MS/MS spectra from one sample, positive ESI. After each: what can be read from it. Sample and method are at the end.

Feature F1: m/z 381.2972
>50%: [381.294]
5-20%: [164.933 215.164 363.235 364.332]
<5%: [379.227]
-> Best ion formula, uncertain: C21H42NaO4+. Another ion of the same compound would help confirm this. RT 7.7 min.

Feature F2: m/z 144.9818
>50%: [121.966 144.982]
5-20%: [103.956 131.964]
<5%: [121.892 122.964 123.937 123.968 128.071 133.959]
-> Likely inorganic or metal-containing ion. Estimated probability 0.80. RT 7.8 min.

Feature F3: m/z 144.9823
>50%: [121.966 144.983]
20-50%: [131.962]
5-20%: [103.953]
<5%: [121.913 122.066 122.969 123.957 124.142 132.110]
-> Likely inorganic or metal-containing ion. Estimated probability 0.80. RT 7.8 min.

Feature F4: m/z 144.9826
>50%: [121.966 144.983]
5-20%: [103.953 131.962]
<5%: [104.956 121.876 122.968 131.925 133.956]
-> Best ion formula, uncertain: C5H2N2NaS+. A better scan would help confirm this. Some main peaks are unassigned, so the spectrum may be mixed. RT 7.8 min.

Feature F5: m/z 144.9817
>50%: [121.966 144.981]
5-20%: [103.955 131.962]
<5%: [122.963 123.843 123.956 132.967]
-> Likely inorganic or metal-containing ion. Estimated probability 0.80. RT 7.8 min.

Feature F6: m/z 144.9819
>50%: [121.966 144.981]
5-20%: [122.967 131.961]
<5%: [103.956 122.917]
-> Likely inorganic or metal-containing ion. Estimated probability 0.80. RT 7.8 min.

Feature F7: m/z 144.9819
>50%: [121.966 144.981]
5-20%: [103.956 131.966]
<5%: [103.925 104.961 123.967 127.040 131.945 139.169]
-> Likely inorganic or metal-containing ion. Estimated probability 0.80. RT 7.8 min.

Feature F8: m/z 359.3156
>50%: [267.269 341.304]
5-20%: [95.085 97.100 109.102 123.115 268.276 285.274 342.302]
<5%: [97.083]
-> A weak lead: MG 18:0, C21H42O4, [M+H]+. A better scan would help confirm this. Estimated probability 0.60. RT 7.9 min.
Peak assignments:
  95.085 C7H11+
  97.100 C7H13+
  109.102 C8H13+
  123.115 C9H15+
  267.269 C18H35O+
  341.304 C21H41O3+

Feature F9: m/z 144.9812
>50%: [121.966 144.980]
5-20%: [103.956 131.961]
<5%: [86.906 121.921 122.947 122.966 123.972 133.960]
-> Likely inorganic or metal-containing ion. Estimated probability 0.80. RT 8.0 min.

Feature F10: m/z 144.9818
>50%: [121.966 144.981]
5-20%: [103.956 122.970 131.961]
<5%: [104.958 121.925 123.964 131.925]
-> Likely inorganic or metal-containing ion. Estimated probability 0.80. RT 8.1 min.

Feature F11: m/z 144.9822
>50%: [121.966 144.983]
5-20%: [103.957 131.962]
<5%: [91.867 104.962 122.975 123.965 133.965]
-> Ion formula C5H2N2NaS+; adduct and structure open. A better scan would help confirm this. Some main peaks are unassigned, so the spectrum may be mixed. RT 8.1 min.

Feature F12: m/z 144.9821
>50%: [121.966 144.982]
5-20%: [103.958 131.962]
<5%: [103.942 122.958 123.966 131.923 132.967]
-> Likely inorganic or metal-containing ion. Estimated probability 0.80. RT 8.1 min.

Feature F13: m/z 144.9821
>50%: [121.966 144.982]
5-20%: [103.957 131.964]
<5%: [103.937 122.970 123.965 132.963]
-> Probably not a sample metabolite as such: chromium adduct ion, CrC2H7NO3+. Estimated probability 0.86. RT 8.2 min.

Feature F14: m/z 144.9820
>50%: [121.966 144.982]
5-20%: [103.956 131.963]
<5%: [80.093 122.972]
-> Best ion formula, uncertain: C5H2N2NaS+. A better scan would help confirm this. Some main peaks are unassigned, so the spectrum may be mixed. RT 8.2 min.

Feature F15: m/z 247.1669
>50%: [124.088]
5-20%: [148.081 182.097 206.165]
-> Best ion formula, uncertain: C12H19N6+. A better scan would help confirm this. Estimated probability 0.81. RT 8.2 min.
Peak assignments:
  124.088 C6H10N3+

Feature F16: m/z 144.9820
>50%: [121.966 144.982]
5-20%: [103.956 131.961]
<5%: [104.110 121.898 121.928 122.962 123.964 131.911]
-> Likely inorganic or metal-containing ion. Estimated probability 0.80. RT 8.3 min.

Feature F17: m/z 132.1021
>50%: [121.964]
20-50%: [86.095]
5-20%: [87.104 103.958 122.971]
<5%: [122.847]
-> C6H14NO2+; most likely C6H13NO2 as [M+H]+. No structure assigned. Some main peaks are unassigned, so the spectrum may be mixed. RT 8.3 min.

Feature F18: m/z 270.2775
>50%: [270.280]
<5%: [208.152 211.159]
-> Best ion formula, uncertain: C17H36NO+. A better scan would help confirm this. RT 8.3 min.

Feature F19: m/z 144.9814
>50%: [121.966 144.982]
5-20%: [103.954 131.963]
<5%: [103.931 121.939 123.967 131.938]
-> Likely inorganic or metal-containing ion. Estimated probability 0.80. RT 8.3 min.

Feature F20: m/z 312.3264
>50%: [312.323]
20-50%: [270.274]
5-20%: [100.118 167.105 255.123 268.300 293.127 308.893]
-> Best ion formula, uncertain: C20H42NO+. A better scan would help confirm this. RT 8.4 min.

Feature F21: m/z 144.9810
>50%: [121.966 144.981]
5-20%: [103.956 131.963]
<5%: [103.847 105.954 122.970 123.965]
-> Likely inorganic or metal-containing ion. Estimated probability 0.80. RT 8.4 min.

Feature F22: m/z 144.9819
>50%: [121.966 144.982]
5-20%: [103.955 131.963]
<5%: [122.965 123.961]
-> Best ion formula, uncertain: C5H2N2NaS+. A better scan would help confirm this. Some main peaks are unassigned, so the spectrum may be mixed. RT 8.5 min.

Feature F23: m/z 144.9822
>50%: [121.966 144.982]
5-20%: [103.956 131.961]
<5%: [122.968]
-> Ion formula C5H2N2NaS+; adduct and structure open. A better scan would help confirm this. Some main peaks are unassigned, so the spectrum may be mixed. RT 8.7 min.

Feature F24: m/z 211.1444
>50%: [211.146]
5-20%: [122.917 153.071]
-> Best ion formula, uncertain: C11H19N2O2+. A better scan would help confirm this. RT 8.7 min.

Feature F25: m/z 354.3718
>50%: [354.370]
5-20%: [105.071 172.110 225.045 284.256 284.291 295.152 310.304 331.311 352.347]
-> Ion formula C23H48NO+; adduct and structure open. A better scan would help confirm this. RT 8.8 min.

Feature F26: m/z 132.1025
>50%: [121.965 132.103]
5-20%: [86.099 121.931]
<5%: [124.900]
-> Ion formula C6H14NO2+; adduct and structure open. A better scan would help confirm this. RT 8.8 min.

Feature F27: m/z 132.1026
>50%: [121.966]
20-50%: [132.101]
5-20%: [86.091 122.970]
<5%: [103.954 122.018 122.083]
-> Ion formula C6H14NO2+; adduct and structure open. A better scan would help confirm this. Some main peaks are unassigned, so the spectrum may be mixed. RT 8.9 min.

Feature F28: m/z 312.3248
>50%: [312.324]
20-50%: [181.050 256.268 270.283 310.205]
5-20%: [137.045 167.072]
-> Best ion formula, uncertain: C20H42NO+. A better scan would help confirm this. RT 8.9 min.

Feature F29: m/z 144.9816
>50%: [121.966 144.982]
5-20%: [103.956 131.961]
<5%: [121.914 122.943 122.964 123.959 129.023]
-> Likely inorganic or metal-containing ion. Estimated probability 0.80. RT 8.9 min.

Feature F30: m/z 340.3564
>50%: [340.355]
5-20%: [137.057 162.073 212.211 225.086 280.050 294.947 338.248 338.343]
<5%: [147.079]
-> Ion formula C22H46NO+; adduct and structure open. A better scan would help confirm this. RT 9.0 min.

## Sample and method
Source: Staphylococcus epidermidis
Instrument: maXis
Study design: Staphylococcus strains isolated from healthy human skin were cultured and their extracts analysed by LC-MS/MS. The data were used to find non-ribosomal peptides (e.g. lugdunin) by matching spectra to genomes. Some extracts were cleaned with a phospholipid removal kit and others were not.
Preparation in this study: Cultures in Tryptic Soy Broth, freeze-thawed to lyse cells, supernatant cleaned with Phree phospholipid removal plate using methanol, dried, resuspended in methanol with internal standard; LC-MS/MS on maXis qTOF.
This injection: extract: methanol; setting: healthy human skin isolate; material: bacterial culture supernatant extract; medium: Tryptic Soy Broth
Title: Staphylococcus healthy skin isolates
Repository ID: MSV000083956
